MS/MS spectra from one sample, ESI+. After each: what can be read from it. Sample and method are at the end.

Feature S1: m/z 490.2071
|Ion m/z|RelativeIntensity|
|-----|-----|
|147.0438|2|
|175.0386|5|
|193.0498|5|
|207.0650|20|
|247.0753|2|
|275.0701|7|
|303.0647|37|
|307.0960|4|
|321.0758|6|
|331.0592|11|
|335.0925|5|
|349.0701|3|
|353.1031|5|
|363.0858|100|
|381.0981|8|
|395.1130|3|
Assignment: Best ion formula, uncertain: C25H32NO9+. Much of the strong signal is not assigned to this ion. tR 4.9 min.

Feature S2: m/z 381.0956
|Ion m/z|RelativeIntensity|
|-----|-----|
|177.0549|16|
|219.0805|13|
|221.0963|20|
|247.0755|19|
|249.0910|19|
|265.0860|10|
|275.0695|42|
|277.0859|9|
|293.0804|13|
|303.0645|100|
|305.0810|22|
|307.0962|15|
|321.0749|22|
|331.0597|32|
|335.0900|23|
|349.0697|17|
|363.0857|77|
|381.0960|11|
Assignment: Best ion formula, uncertain: C21H17O7+. Estimated probability 0.66. tR 4.8 min.
Annotated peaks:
  177.0549: C10H9O3+
  219.0805: C16H11O+
  221.0963: C16H13O+
  247.0755: C17H11O2+
  249.0910: C17H13O2+
  265.0860: C17H13O3+
  277.0859: C18H13O3+
  293.0804: C18H13O4+
  305.0810: C19H13O4+
  307.0962: C19H15O4+
  331.0597: C20H11O5+
  363.0857: C21H15O6+
  381.0960: C21H17O7+ precursor

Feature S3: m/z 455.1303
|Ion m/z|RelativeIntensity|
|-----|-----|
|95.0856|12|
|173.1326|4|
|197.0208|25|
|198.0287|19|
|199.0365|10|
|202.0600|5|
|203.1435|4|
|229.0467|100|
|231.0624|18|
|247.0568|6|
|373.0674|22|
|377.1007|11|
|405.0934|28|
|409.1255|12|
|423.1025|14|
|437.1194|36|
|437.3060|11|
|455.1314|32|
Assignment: Best ion formula, uncertain: C22H24NaO9+. Estimated probability 0.66. tR 4.6 min.
Annotated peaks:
  95.0856: C7H11+
  197.0208: C10H6NaO3+
  198.0287: C10H7NaO3+•
  199.0365: C10H8NaO3+
  229.0467: C11H10NaO4+
  231.0624: C11H12NaO4+
  377.1007: C20H18NaO6+
  409.1255: C21H22NaO7+
  455.1314: C22H24NaO9+ precursor

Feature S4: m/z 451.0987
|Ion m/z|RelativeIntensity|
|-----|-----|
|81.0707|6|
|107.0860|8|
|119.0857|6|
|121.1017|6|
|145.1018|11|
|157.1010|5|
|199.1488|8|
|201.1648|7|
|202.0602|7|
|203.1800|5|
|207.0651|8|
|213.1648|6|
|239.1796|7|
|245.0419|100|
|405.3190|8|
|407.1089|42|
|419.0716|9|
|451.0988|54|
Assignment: Best ion formula, uncertain: C22H20NaO9+. May be an in-source fragment. Estimated probability 0.78. tR 4.5 min.
Annotated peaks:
  81.0707: C6H9+
  107.0860: C8H11+
  119.0857: C9H11+
  121.1017: C9H13+
  145.1018: C11H13+
  157.1010: C12H13+
  207.0651: C11H11O4+
  245.0419: C11H10NaO5+
  451.0988: C22H20NaO9+ precursor

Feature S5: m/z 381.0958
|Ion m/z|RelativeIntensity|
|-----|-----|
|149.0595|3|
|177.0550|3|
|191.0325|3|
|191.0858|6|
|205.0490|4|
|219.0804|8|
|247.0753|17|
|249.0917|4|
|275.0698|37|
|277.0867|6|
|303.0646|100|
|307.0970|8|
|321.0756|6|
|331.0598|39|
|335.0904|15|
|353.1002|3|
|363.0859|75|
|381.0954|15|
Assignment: Best ion formula, uncertain: C21H17O7+. Estimated probability 0.66. tR 4.7 min.
Annotated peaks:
  191.0858: C15H11+
  219.0804: C16H11O+
  247.0753: C17H11O2+
  275.0698: C18H11O3+
  277.0867: C18H13O3+
  303.0646: C19H11O4+
  307.0970: C19H15O4+
  321.0756: C19H13O5+
  331.0598: C20H11O5+
  363.0859: C21H15O6+
  381.0954: C21H17O7+ precursor

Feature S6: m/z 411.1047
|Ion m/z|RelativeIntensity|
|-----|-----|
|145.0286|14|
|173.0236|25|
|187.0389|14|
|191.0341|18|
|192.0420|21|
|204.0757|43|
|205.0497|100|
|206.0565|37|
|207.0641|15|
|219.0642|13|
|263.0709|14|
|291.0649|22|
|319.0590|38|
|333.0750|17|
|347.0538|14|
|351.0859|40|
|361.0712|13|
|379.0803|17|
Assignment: Neutral losses: CH4O to 379.0803. tR 4.5 min.

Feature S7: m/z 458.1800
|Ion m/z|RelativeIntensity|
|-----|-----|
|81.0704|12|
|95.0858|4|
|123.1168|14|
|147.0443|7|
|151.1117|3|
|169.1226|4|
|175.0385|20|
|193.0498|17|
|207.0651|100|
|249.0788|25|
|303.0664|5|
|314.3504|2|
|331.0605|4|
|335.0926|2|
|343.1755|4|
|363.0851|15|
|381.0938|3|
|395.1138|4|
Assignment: Best ion formula, uncertain: C24H28NO8+. This scan alone may not settle the call. Estimated probability 0.88. tR 5.0 min.
Annotated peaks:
  81.0704: C6H9+
  123.1168: C9H15+
  147.0443: C9H7O2+
  175.0385: C10H7O3+
  193.0498: C10H9O4+
  207.0651: C11H11O4+
  249.0788: C16H11NO2+•
  395.1138: C22H19O7+

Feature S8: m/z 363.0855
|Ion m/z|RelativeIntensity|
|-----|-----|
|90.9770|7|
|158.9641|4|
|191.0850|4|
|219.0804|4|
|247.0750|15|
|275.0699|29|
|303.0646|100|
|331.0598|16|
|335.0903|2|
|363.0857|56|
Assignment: Best ion formula, uncertain: C21H15O6+. Estimated probability 0.81. tR 4.8 min.
Annotated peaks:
  247.0750: C17H11O2+
  275.0699: C18H11O3+
  303.0646: C19H11O4+
  331.0598: C20H11O5+
  363.0857: C21H15O6+ precursor

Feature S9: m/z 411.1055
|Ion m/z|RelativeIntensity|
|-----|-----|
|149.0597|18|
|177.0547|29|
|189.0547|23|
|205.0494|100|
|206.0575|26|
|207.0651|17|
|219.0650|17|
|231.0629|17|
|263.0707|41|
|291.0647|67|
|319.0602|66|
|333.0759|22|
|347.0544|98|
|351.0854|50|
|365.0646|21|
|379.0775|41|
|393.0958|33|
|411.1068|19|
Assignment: Neutral losses: H2O to 393.0958, C2H6O to 365.0646, C2H4O2 to 351.0854. tR 4.8 min.

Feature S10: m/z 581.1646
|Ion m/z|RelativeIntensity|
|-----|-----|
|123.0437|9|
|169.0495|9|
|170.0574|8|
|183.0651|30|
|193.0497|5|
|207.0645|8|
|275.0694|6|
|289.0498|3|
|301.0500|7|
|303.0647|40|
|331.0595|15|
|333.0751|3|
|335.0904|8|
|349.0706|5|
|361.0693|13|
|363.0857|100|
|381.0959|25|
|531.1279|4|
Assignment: Best ion formula, uncertain: C30H29O12+. Estimated probability 0.74. tR 4.6 min.
Annotated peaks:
  123.0437: C7H7O2+
  169.0495: C8H9O4+
  183.0651: C9H11O4+
  193.0497: C10H9O4+
  207.0645: C11H11O4+
  303.0647: C19H11O4+
  331.0595: C20H11O5+
  349.0706: C20H13O6+
  363.0857: C21H15O6+
  531.1279: C29H23O10+

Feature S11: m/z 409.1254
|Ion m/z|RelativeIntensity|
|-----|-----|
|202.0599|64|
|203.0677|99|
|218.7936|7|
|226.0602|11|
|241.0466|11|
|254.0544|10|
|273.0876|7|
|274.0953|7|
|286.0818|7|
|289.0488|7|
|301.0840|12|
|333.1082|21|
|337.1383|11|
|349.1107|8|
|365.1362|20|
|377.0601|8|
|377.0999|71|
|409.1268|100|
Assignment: Best ion formula, uncertain: C21H22NaO7+. May be an in-source fragment. Estimated probability 0.74. tR 4.9 min.
Annotated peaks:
  202.0599: C10H11NaO3+•
  203.0677: C10H12NaO3+
  226.0602: C12H11NaO3+•
  241.0466: C12H10NaO4+
  254.0544: C13H11NaO4+•
  301.0840: C18H14NaO3+
  365.1362: C20H22NaO5+
  377.0999: C20H18NaO6+
  409.1268: C21H22NaO7+ precursor

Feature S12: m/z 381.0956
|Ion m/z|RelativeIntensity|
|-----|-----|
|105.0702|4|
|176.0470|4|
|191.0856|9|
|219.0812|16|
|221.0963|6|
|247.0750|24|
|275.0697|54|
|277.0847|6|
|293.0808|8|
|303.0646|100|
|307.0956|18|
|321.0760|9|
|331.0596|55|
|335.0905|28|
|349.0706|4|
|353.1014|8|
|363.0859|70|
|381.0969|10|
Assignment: Best ion formula, uncertain: C21H17O7+. Estimated probability 0.66. tR 4.6 min.
Annotated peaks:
  191.0856: C15H11+
  219.0812: C16H11O+
  221.0963: C16H13O+
  247.0750: C17H11O2+
  275.0697: C18H11O3+
  293.0808: C18H13O4+
  303.0646: C19H11O4+
  321.0760: C19H13O5+
  331.0596: C20H11O5+
  349.0706: C20H13O6+
  353.1014: C20H17O6+
  363.0859: C21H15O6+
  381.0969: C21H17O7+ precursor

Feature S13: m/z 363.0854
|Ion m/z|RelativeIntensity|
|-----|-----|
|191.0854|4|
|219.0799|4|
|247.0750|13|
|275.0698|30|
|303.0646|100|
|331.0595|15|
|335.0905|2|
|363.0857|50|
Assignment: Best ion formula, uncertain: C21H15O6+. Estimated probability 0.81. tR 4.9 min.
Annotated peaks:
  219.0799: C16H11O+
  247.0750: C17H11O2+
  275.0698: C18H11O3+
  303.0646: C19H11O4+
  331.0595: C20H11O5+
  363.0857: C21H15O6+ precursor

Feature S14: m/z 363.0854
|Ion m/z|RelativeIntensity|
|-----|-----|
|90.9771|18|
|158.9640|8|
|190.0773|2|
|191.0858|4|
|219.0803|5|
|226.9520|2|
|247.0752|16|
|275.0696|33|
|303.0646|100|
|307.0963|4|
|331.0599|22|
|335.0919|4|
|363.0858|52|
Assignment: Best ion formula, uncertain: C21H15O6+. Estimated probability 0.81. tR 5.0 min.
Annotated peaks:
  219.0803: C16H11O+
  247.0752: C17H11O2+
  275.0696: C18H11O3+
  303.0646: C19H11O4+
  331.0599: C20H11O5+
  335.0919: C20H15O5+
  363.0858: C21H15O6+ precursor

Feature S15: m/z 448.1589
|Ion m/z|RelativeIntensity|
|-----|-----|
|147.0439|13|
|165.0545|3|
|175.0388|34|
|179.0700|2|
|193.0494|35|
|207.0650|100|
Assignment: C22H26NO9+; most likely C22H22O9 as [M+NH4]+. No structure assigned. Estimated probability 0.73. tR 4.5 min.
Chance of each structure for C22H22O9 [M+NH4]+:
  21% COc1cc(C=CC(=O)Oc2c(OC)cc(C=CC(=O)O)cc2OC)cc(OC)c1O
  79% not listed
Annotated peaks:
  147.0439: C9H7O2+
  175.0388: C10H7O3+
  193.0494: C10H9O4+
  207.0650: C11H11O4+

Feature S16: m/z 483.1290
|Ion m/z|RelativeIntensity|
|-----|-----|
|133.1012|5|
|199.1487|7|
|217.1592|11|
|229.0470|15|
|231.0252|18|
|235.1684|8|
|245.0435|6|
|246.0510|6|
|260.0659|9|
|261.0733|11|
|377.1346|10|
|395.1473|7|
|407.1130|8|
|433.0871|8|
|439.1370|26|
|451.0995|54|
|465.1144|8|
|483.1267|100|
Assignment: By mass alone: 133.1012 C10H13+. tR 4.5 min.

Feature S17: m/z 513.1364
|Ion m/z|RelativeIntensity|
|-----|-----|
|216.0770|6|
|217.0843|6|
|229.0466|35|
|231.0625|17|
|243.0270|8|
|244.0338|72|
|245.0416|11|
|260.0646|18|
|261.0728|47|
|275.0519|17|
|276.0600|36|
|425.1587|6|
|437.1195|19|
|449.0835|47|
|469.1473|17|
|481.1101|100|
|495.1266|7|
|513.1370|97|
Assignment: C24H26NaO11+; most likely C24H26O11 as [M+Na]+. No structure assigned. Estimated probability 0.88. tR 4.6 min.
Annotated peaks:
  217.0843: C11H14NaO3+
  229.0466: C11H10NaO4+
  231.0625: C11H12NaO4+
  243.0270: C11H8NaO5+
  244.0338: C11H9NaO5+•
  245.0416: C11H10NaO5+
  261.0728: C12H14NaO5+
  276.0600: C12H13NaO6+•
  469.1473: C23H26NaO9+
  481.1101: C23H22NaO10+
  495.1266: C24H24NaO10+
  513.1370: C24H26NaO11+ precursor

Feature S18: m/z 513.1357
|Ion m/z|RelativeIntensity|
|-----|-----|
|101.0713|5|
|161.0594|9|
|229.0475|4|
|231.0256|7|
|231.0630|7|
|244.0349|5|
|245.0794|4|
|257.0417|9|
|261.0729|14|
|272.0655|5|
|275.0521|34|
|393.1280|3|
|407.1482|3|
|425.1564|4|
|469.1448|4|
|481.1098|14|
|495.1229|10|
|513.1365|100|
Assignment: C24H26NaO11+; most likely C24H26O11 as [M+Na]+. No structure assigned. Estimated probability 0.89. tR 4.7 min.
Annotated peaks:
  161.0594: C10H9O2+
  229.0475: C11H10NaO4+
  231.0630: C11H12NaO4+
  244.0349: C11H9NaO5+•
  245.0794: C12H14NaO4+
  257.0417: C12H10NaO5+
  261.0729: C12H14NaO5+
  272.0655: C13H13NaO5+•
  275.0521: C12H12NaO6+
  407.1482: C22H24NaO6+
  425.1564: C22H26NaO7+
  481.1098: C23H22NaO10+
  513.1365: C24H26NaO11+ precursor

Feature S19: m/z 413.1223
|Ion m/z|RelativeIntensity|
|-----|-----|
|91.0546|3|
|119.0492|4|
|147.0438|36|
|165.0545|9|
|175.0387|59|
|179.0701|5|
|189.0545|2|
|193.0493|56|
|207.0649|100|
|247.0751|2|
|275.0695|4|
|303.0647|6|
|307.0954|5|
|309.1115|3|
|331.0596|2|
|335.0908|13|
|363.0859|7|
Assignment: Best ion formula, uncertain: C22H21O8+. Estimated probability 0.59. tR 4.7 min.
Annotated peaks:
  147.0438: C9H7O2+
  165.0545: C9H9O3+
  175.0387: C10H7O3+
  179.0701: C10H11O3+
  193.0493: C10H9O4+
  207.0649: C11H11O4+
  303.0647: C19H11O4+
  335.0908: C20H15O5+
  363.0859: C21H15O6+

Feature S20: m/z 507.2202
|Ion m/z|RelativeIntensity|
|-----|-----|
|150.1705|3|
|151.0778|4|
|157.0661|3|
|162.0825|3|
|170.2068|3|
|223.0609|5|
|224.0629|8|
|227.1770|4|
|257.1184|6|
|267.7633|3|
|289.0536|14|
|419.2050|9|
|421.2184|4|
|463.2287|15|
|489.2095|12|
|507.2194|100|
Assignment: C24H36NaO10+; most likely C24H36O10 as [M+Na]+. No structure assigned. This scan alone may not settle the call. Estimated probability 0.77. tR 4.5 min.
Annotated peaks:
  223.0609: C11H11O5+
  257.1184: C16H17O3+
  289.0536: C9H14NaO9+
  419.2050: C21H32NaO7+
  489.2095: C24H34NaO9+
  507.2194: C24H36NaO10+ precursor

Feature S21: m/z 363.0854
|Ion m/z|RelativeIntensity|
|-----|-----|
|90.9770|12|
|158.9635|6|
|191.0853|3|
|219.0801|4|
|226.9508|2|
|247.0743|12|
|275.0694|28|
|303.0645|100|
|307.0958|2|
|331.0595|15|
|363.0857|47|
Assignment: Best ion formula, uncertain: C21H15O6+. tR 4.6 min.

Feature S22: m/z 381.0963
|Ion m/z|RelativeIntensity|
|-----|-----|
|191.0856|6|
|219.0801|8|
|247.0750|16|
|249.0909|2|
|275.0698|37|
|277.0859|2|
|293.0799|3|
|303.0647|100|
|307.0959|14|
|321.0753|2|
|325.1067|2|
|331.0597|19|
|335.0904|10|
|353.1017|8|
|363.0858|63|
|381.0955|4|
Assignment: Best ion formula, uncertain: C21H17O7+. Estimated probability 0.66. tR 4.9 min.
Annotated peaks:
  191.0856: C15H11+
  219.0801: C16H11O+
  247.0750: C17H11O2+
  275.0698: C18H11O3+
  303.0647: C19H11O4+
  307.0959: C19H15O4+
  331.0597: C20H11O5+
  353.1017: C20H17O6+
  363.0858: C21H15O6+
  381.0955: C21H17O7+ precursor

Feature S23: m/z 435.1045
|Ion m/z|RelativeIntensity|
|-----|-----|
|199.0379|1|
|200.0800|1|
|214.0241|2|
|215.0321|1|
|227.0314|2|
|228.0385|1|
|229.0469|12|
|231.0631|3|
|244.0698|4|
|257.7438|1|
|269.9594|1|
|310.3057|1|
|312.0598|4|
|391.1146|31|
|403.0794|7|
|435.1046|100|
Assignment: C22H20NaO8+; most likely C22H20O8 as [M+Na]+. No structure assigned. Estimated probability 0.87. tR 4.9 min.
Annotated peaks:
  227.0314: C11H8NaO4+
  229.0469: C11H10NaO4+
  231.0631: C11H12NaO4+
  312.0598: C15H13NaO6+•
  391.1146: C21H20NaO6+
  403.0794: C21H16NaO7+
  435.1046: C22H20NaO8+ precursor

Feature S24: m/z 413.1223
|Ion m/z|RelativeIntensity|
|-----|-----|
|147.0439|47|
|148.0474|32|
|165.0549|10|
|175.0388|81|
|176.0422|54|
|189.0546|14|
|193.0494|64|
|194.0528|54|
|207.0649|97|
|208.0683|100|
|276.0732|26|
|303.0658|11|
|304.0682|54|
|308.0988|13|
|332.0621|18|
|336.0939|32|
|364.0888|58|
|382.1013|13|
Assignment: The ion is C22H21O8+. This scan alone may not settle the call. Much of the strong signal is not assigned to this ion. tR 5.0 min.

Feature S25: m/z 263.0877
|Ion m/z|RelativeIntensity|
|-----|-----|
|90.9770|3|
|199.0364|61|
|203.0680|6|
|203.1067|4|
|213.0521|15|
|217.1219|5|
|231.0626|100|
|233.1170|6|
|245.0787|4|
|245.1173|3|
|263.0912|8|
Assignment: Neutral losses: CH4O to 231.0626. Formula candidates: C10H19N2O2S2+ 0.17. tR 4.4 min.

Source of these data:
Species: Stachytarpheta cayennensis
Instrument: Q Exactive
Preparation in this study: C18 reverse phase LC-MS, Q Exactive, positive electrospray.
Run details: extract: methanol-water (4:1); material: plant; latitude and longitude as deposited: 21.62 N, 158.01 W; method: C18 reverse phase, positive mode, Q Exactive
Dataset: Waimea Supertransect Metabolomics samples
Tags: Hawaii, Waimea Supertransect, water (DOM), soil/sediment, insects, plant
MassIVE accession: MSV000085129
